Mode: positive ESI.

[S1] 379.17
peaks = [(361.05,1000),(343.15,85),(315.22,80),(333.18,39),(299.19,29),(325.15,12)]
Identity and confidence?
Tentative composition C20H27O7+. This spectrum alone may not be enough to confirm it.

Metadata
Acquired on: LTQ-FT
